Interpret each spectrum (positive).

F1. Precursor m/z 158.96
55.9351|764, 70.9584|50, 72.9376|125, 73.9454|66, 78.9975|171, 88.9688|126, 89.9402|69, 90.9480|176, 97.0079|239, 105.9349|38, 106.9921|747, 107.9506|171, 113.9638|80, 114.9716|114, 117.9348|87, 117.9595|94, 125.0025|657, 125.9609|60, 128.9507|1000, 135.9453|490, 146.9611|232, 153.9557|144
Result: Likely inorganic or metal-containing ion. Elutes at 141 s.

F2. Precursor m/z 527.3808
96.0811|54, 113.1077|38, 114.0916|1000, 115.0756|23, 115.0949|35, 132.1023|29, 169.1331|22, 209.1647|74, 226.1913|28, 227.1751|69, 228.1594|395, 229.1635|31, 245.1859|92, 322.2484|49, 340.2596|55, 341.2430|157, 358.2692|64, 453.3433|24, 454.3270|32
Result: Low-mass fragments fit 114.0916 C6H12NO+, 96.0811 C6H10N+. Elutes at 137 s.

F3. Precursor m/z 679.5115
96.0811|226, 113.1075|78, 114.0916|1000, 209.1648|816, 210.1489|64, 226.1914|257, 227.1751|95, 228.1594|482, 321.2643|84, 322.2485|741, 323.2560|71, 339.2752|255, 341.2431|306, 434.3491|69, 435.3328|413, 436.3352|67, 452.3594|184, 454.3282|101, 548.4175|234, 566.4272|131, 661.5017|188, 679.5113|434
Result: Low-mass fragments fit 114.0916 C6H12NO+, 113.1075 C6H13N2+, 96.0811 C6H10N+. Elutes at 136 s.

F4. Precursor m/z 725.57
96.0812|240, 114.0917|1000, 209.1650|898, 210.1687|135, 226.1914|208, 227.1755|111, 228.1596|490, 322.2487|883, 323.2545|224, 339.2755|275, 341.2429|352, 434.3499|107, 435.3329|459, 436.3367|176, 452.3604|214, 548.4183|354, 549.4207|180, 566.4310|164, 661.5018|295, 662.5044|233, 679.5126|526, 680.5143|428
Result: Low-mass fragments fit 114.0917 C6H12NO+, 96.0812 C6H10N+. Elutes at 137 s.

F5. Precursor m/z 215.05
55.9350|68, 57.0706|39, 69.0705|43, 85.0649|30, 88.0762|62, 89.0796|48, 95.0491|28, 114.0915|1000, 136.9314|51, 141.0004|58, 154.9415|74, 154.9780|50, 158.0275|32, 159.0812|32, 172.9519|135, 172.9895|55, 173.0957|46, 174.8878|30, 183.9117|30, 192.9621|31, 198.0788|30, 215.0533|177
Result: Low-mass fragments fit 88.0762 C4H10NO+. Elutes at 140 s.

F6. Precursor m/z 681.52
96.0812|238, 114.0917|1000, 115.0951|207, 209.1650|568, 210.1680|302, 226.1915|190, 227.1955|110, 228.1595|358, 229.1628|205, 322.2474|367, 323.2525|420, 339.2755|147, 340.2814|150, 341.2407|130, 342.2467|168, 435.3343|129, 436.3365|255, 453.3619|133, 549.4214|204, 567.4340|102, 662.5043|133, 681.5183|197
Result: Low-mass fragments fit 114.0917 C6H12NO+, 96.0812 C6H10N+. Elutes at 137 s.

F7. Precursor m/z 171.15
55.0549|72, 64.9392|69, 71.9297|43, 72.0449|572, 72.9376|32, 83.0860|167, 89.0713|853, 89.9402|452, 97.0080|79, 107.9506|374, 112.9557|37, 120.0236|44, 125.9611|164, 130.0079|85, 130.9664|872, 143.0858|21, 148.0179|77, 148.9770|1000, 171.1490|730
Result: Low-mass fragments fit 89.0713 C3H9N2O+, 83.0860 C6H11+, 72.0449 C3H6NO+. Elutes at 140 s.

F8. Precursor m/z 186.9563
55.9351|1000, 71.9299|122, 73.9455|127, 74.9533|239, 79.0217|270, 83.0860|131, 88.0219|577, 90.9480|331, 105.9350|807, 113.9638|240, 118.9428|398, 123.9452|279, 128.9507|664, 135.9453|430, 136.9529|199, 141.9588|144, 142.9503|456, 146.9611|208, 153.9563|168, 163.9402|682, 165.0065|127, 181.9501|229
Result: Likely inorganic or metal-containing ion. Elutes at 140 s.

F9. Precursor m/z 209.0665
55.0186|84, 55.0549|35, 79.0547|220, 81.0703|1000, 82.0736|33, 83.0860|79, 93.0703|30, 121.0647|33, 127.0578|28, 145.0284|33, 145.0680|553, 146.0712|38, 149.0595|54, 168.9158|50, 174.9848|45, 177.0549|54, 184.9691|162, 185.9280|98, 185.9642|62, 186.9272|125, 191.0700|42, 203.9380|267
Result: No confident match or formula. Elutes at 140 s.

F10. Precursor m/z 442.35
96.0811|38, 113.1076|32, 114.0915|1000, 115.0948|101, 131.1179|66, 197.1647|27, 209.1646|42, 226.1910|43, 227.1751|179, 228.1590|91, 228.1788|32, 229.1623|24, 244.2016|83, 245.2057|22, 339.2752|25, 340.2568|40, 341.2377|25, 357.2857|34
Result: Low-mass fragments fit 131.1179 C6H15N2O+, 114.0915 C6H12NO+. Elutes at 142 s.

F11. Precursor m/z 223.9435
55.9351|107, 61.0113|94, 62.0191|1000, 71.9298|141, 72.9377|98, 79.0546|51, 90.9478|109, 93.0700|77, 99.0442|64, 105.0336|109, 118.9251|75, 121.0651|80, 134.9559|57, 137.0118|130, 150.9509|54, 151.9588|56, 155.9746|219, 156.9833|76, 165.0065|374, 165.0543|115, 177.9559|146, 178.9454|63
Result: Likely inorganic or metal-containing ion. Elutes at 140 s.

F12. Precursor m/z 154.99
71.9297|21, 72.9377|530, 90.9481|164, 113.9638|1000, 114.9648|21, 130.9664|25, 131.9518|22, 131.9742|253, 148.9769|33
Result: Likely inorganic or metal-containing ion. Elutes at 139 s.

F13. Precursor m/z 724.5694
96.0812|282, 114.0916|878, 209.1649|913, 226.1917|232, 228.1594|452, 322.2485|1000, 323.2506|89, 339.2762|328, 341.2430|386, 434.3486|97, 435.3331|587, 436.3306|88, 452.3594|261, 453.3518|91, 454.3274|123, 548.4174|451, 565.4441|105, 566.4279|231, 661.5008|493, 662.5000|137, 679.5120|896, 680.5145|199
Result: Low-mass fragments fit 114.0916 C6H12NO+, 96.0812 C6H10N+. Elutes at 136 s.

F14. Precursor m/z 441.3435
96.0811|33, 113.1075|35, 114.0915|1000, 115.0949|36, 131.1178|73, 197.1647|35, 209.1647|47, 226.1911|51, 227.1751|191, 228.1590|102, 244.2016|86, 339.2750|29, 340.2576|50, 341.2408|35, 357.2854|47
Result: Low-mass fragments fit 131.1178 C6H15N2O+, 114.0915 C6H12NO+. Elutes at 142 s.

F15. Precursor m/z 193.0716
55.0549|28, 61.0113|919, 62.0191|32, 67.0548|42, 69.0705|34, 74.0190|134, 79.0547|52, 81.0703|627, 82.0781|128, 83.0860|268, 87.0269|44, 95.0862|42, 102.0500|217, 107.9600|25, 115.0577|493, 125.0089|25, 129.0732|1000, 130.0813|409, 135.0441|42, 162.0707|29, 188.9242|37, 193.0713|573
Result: Not annotated. Elutes at 140 s.

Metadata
Source: Euphorbiaceae
Acquired on: Q-Exactive Plus
Preparation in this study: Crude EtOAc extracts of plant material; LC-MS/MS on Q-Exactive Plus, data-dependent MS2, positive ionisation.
Extract: ethyl acetate
Material: plant crude extract
Setting: New Caledonia
Method: Q-Exactive Plus, ddMS2, positive mode
Dataset: New Caledonian Euphorbiaceae part2
MassIVE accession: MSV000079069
